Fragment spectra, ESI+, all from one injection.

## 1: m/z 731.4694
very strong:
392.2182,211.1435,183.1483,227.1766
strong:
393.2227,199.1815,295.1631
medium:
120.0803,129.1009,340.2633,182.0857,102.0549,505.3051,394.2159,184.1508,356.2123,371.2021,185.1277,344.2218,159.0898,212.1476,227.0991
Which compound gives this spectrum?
By mass alone: 120.0803 C8H10N+, 102.0549 C4H8NO2+. Possible markers: 120.0803 (phenylalanine immonium). No confident formula. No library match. Retention time: 4.5 min.

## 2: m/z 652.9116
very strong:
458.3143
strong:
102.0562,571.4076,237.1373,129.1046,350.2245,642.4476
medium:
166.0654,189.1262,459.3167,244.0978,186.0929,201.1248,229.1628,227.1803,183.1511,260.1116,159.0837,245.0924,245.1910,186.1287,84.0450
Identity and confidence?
By mass alone: 84.0450 C4H6NO+. No confident formula. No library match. Retention time: 4.6 min.

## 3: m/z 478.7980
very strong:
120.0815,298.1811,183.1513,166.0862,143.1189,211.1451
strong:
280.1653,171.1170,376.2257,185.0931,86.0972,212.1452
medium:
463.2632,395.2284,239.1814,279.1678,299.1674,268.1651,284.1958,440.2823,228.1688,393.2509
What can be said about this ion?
By mass alone: 171.1170 C13H15+, 120.0815 C8H10N+, 86.0972 C5H12N+. Possible markers: 120.0815 (phenylalanine immonium), 86.0972 (leucine or isoleucine immonium). No confident formula. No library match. Retention time: 4.9 min.

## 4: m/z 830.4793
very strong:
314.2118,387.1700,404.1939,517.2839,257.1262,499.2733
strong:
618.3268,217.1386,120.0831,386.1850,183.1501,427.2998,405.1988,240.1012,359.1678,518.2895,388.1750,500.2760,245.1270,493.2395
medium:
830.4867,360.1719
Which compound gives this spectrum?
No confident formula. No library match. Retention time: 4.4 min.

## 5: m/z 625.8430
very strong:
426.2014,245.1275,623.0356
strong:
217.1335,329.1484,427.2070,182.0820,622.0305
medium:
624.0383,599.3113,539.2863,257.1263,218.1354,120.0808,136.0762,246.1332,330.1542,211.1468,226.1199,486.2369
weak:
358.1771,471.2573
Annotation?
By mass alone: 136.0762 C8H10NO+, 120.0808 C8H10N+. No confident formula. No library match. Retention time: 4.4 min.

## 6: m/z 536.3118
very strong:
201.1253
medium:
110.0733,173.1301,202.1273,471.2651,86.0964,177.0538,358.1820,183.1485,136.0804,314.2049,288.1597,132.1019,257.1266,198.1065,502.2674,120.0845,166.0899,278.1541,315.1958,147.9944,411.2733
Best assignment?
By mass alone: 86.0964 C5H12N+. Possible markers: 86.0964 (leucine or isoleucine immonium). No confident formula. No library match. Retention time: 4.4 min.

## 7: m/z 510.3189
very strong:
184.0732 [C5H15NO4P+]
medium:
104.1069 [C5H14NO+],86.0964 [C5H12N+],258.0985,480.3519
weak:
327.2630,185.0698,234.2219 [C16H28N+],120.9621,159.1169 [C12H15+],120.0899,125.9948 [CH5NO4P+],316.0881
Identity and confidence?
A weak lead: LPC 16:1;O, C24H48NO8P, [M+H]+. Confidence 0.90. Retention time: 5.7 min.

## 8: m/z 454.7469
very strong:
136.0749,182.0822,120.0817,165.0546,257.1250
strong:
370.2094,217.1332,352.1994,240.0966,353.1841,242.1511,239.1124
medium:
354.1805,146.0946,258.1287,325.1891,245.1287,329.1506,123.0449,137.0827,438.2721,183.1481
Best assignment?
By mass alone: 123.0449 C7H7O2+, 120.0817 C8H10N+. Possible markers: 120.0817 (phenylalanine immonium). No confident formula. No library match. Retention time: 4.3 min.

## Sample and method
Source: Mus musculus
MS platform: maXis
Study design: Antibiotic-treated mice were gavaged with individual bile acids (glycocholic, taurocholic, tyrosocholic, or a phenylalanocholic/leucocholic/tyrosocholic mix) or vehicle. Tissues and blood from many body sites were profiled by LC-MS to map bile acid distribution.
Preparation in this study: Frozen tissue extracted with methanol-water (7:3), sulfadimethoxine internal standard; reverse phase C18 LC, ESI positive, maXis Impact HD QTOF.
Material: stomach
Extract: methanol-water (7:3)
Health: healthy
Method: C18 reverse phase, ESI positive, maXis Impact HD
Treatment: vehicle gavage
Background: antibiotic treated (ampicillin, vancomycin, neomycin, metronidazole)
Dataset: Antibiotic Mice All Tissue
